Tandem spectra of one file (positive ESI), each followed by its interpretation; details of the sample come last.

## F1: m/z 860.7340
(545.4577, 6) = C35H61O4+|(547.4709, 8) = C35H63O4+|(549.4879, 2)|
(597.4883, 13)|(807.6882, 5) = C53H91O5+ (loss of 2 H2O + NH3)|(825.6990, 100) = C53H93O6+ (loss of H2O + NH3)|
(860.7292, 38) = C53H98NO7+ (precursor)
Identity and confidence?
Likely formula C53H94O7 ([M+NH4]+, ion C53H98NO7+). RT 8.7 min.

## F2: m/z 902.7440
(184.0728, 1)|(293.2103, 8) = C18H29O3+|(549.4892, 2) = C35H65O4+|
(575.5035, 24) = C37H67O4+|(577.5173, 1)|(603.4606, 5) = C37H63O6+|
(605.4748, 27) = C37H65O6+|(629.4783, 41) = C39H65O6+|(631.4911, 6) = C39H67O6+|
(843.6205, 2)|(849.7026, 1)|(867.7074, 6) = C55H95O7+ (loss of H2O + NH3)|
(885.7179, 10) = C55H97O8+ (loss of NH3)|(902.7402, 100) = C55H100NO8+ (precursor)
What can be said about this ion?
Best ion formula, uncertain: C55H100NO8+. RT 8.7 min.

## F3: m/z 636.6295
(236.2365, 4)|(250.2544, 12) = C17H32N+|(252.2702, 3)|
(264.2675, 23) = C18H34N+|(268.2603, 3)|(282.2759, 3)|
(600.6050, 9) = C41H78NO+ (loss of 2 H2O)|(616.6533, 2)|(618.6166, 100) = C41H80NO2+ (loss of H2O)|
(636.6312, 21) = C41H82NO3+ (precursor)
What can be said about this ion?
A weak lead: Cer 41:1;O2, C41H81NO3, [M+H]+. RT 8.7 min.

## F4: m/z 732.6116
(177.1567, 1)|(184.0665, 4)|(184.0779, 5)|
(265.2511, 2) = C18H33O+|(370.3500, 1)|(411.3539, 2)|
(433.3431, 3)|(433.3589, 3)|(435.3445, 10) = C27H47O4+|
(437.3601, 10) = C27H49O4+|(439.3812, 1)|(459.3470, 1) = C29H47O4+|
(461.3600, 2) = C29H49O4+|(545.4448, 3) = C34H59NO4+•|(573.4871, 8) = C37H65O4+|
(599.5078, 7) = C42H65NO+•|(647.5651, 2) = C44H73NO2+•|(687.5409, 2)|
(697.5666, 3)|(715.5478, 1)|(715.5768, 9)|
(732.6145, 100) = C45H82NO6+ (precursor)
What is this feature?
Ion formula C45H82NO6+; adduct and structure open. A better scan would help confirm this. RT 8.8 min.

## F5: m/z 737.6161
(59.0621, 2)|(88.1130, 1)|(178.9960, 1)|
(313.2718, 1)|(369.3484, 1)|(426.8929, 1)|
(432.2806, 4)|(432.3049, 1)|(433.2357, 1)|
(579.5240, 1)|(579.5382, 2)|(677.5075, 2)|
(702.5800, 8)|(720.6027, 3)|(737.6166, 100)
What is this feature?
Best ion formula, uncertain: C47H81N2O4+. This ion alone may not settle the call. RT 8.8 min.

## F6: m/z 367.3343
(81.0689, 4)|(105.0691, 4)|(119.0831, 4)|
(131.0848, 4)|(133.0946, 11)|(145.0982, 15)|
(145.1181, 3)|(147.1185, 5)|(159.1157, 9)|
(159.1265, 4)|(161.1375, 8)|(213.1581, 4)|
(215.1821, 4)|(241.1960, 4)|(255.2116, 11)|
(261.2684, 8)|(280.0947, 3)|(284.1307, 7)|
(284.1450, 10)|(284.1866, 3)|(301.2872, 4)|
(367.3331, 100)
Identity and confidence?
Ion formula C27H43+; adduct and structure open. A better scan would help confirm this. RT 8.8 min.

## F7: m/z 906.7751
(184.0725, 1)|(259.2048, 1)|(277.2145, 2) = C18H29O2+|
(467.3735, 1) = C28H51O5+|(491.3714, 4) = C30H51O5+|(493.3950, 1)|
(507.4073, 1) = C31H55O5+|(533.4210, 1) = C33H57O5+|(577.5184, 15) = C37H69O4+|
(587.5033, 1) = C38H67O4+|(589.4842, 12) = C37H65O5+|(597.4755, 1)|
(615.4959, 22)|(633.5067, 1)|(747.6148, 11) = C46H83O7+|
(771.6426, 1)|(853.7275, 4) = C55H97O6+ (loss of 2 H2O + NH3)|(871.7399, 21) = C55H99O7+ (loss of H2O + NH3)|
(888.7728, 1)|(889.7292, 1)|(906.7734, 100) = C55H104NO8+ (precursor)
What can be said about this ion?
Ion formula C55H104NO8+; adduct and structure open. RT 8.8 min.

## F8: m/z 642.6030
(341.3036, 20) = C21H41O3+|(607.5650, 100) = C39H75O4+ (loss of H2O + NH3)|(625.5781, 2)|
(642.6031, 13) = C39H80NO5+ (precursor)
Identity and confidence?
Best ion formula, uncertain: C39H80NO5+. RT 8.9 min.

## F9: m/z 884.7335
(249.1840, 5) = C16H25O2+|(275.2057, 4)|(277.2203, 5)|
(285.2319, 5)|(523.4713, 17) = C33H63O4+|(523.4976, 4)|
(547.4706, 16) = C35H63O4+|(549.4869, 23) = C35H65O4+|(569.4613, 5)|
(573.4930, 20)|(575.5109, 7)|(585.4571, 8)|
(587.4654, 15) = C37H63O5+|(587.4916, 5)|(595.4788, 5)|
(599.5088, 6)|(601.5255, 17)|(611.4719, 5)|
(613.4799, 13) = C39H65O5+|(796.6209, 5)|(849.6983, 100) = C55H93O6+ (loss of H2O + NH3)|
(867.7063, 54) = C55H95O7+ (loss of NH3)
Annotation?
Best ion formula, uncertain: C55H98NO7+. A better scan would help confirm this. RT 8.9 min.

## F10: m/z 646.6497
(135.1171, 1)|(147.1165, 1)|(149.1334, 1)|
(161.1318, 1)|(243.2106, 1)|(252.2678, 3) = C17H34N+|
(264.2674, 37) = C18H34N+|(266.2857, 1)|(277.2167, 3) = C18H29O2+|
(278.2222, 2)|(278.2829, 7) = C19H36N+|(282.2765, 5)|
(292.2987, 4) = C20H38N+|(296.2934, 2) = C19H38NO+|(367.3356, 3)|
(368.3367, 2)|(369.3504, 19)|(370.3553, 32)|
(616.6428, 1)|(628.6417, 10) = C43H82NO+ (loss of H2O)|(644.6030, 1)|
(646.6468, 100) = C43H84NO2+ (precursor)
Best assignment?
Best ion formula, uncertain: C43H84NO2+. RT 9.1 min.

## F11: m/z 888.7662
(259.2045, 3)|(571.4704, 5) = C37H63O4+|(573.4885, 4) = C37H65O4+|
(575.4991, 6)|(577.5138, 6)|(597.4835, 15)|
(835.7165, 4) = C55H95O5+ (loss of 2 H2O + NH3)|(853.7251, 100) = C55H97O6+ (loss of H2O + NH3)|(888.7607, 43) = C55H102NO7+ (precursor)
Identity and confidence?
Likely formula C55H98O7 ([M+NH4]+, ion C55H102NO7+). RT 9.1 min.

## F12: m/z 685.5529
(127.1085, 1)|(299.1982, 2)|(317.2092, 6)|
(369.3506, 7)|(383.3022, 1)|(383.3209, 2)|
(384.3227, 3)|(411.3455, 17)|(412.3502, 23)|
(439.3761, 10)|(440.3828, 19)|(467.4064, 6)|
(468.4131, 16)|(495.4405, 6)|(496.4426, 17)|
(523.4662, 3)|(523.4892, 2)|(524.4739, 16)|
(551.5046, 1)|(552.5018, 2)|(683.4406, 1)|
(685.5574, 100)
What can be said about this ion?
Ion formula C45H74NaO3+; adduct and structure open. This ion alone may not settle the call. RT 9.1 min.

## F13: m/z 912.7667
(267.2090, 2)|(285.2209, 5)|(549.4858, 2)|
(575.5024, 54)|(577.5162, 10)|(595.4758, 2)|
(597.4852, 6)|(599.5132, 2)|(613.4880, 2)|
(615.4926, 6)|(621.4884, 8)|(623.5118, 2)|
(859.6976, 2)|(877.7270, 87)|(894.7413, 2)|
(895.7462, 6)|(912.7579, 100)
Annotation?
Neutral losses: H2O + NH3 to 877.7270. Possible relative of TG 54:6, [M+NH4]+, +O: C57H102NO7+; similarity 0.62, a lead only. RT 9.1 min.

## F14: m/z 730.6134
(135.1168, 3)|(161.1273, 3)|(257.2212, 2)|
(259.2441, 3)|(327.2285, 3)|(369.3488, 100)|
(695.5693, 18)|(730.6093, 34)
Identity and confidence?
Best ion formula, uncertain: C49H80NO3+. A better scan would help confirm this. RT 9.2 min.

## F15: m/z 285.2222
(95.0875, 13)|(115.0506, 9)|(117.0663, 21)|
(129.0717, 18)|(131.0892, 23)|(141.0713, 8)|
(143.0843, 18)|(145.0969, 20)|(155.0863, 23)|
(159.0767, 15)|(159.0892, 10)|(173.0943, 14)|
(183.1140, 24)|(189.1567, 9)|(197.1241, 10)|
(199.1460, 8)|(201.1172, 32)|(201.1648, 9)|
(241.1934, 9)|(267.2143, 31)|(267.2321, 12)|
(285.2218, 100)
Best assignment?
Best ion formula, uncertain: C20H29O+. RT 9.3 min.

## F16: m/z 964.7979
(285.2220, 3)|(309.2234, 3)|(339.2874, 3)|
(601.5185, 23) = C39H69O4+|(603.5333, 60) = C39H71O4+|(623.5062, 3)|
(625.5218, 6) = C41H69O4+|(627.5362, 22) = C41H71O4+|(629.5471, 2)|
(645.4796, 2)|(647.5037, 11) = C43H67O4+|(649.5199, 3)|
(673.5202, 3)|(911.7645, 2)|(929.7614, 100) = C61H101O6+ (loss of H2O + NH3)|
(946.7745, 5)|(947.7674, 6) = C61H103O7+ (loss of NH3)
What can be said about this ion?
Best ion formula, uncertain: C61H106NO7+. RT 9.4 min.

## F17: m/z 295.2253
(81.0730, 5)|(83.0514, 4)|(93.0723, 5)|
(95.0509, 5)|(99.0809, 4)|(105.0709, 3)|
(121.1016, 5) = C9H13+|(125.1004, 4)|(135.1188, 7)|
(137.0976, 4)|(151.1107, 12)|(157.0990, 4)|
(161.1349, 8)|(162.0977, 4)|(167.1075, 10) = C10H15O2+|
(179.1435, 18) = C12H19O+|(185.1342, 3)|(231.2116, 5) = C17H27+ (loss of CH2O2 + H2O)|
(259.2023, 11)|(277.2175, 100) = C18H29O2+ (loss of H2O)|(278.1971, 7)|
(295.2283, 40) = C18H31O3+ (precursor)
Best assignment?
Likely formula C18H30O3 ([M+H]+, ion C18H31O3+). RT 9.4 min.

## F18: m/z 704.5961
(147.1189, 3)|(161.1331, 3)|(184.0740, 2)|
(243.2085, 3)|(257.2282, 2)|(301.2158, 3)|
(319.2277, 50) = C20H31O3+|(369.3521, 100) = C27H45+|(687.5708, 79) = C47H75O3+ (loss of NH3)|
(704.5859, 35)
Annotation?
Probably CE 20:5;O, C47H74O3, as [M+NH4]+. RT 9.4 min.

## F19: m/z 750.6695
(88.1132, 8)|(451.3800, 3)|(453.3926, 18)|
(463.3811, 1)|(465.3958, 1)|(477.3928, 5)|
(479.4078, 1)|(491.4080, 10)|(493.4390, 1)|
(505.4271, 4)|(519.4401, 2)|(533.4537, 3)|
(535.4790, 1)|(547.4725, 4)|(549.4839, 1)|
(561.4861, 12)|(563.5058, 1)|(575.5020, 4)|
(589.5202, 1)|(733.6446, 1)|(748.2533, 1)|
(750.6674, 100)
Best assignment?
Formula candidates: C45H88N3O5+ 0.19. RT 9.4 min.

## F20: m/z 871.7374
(179.1450, 3)|(277.2159, 10) = C18H29O2+|(577.5178, 30) = C37H69O4+|
(589.4814, 22) = C37H65O5+|(615.4978, 33) = C39H67O5+|(871.7386, 100) = C55H99O7+ (precursor)
What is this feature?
Best ion formula, uncertain: C55H99O7+. RT 9.4 min.

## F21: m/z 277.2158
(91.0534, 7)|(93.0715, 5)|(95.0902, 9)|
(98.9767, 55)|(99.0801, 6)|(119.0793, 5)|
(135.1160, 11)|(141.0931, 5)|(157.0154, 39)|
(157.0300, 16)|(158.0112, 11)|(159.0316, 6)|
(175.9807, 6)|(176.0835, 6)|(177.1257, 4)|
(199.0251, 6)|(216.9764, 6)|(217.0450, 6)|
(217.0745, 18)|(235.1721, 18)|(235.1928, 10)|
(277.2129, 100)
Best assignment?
By mass alone: 135.1160 C10H15+, 91.0534 C7H7+. RT 9.5 min.

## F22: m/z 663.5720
(135.1172, 2)|(149.1321, 2)|(161.1331, 4)|
(179.1437, 3)|(277.2158, 16) = C18H29O2+|(287.2784, 3)|
(295.2259, 29) = C18H31O3+|(369.3522, 100) = C27H45+|(495.2622, 3)|
(551.3318, 3)|(663.5708, 49) = C45H75O3+ (precursor)
What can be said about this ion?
Likely formula C45H74O3 ([M+H]+, ion C45H75O3+). RT 9.5 min.
Candidates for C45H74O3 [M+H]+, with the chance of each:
CCCCCc1oc(CCCCCCC(=O)OC2CCC3(C)C(=CCC4C3CCC3(C)C(C(C)CCCC(C)C)CCC43)C2)c(C)c1C 14%
other 86%

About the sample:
Organism or sample type: Homo sapiens
Material: plasma
Title: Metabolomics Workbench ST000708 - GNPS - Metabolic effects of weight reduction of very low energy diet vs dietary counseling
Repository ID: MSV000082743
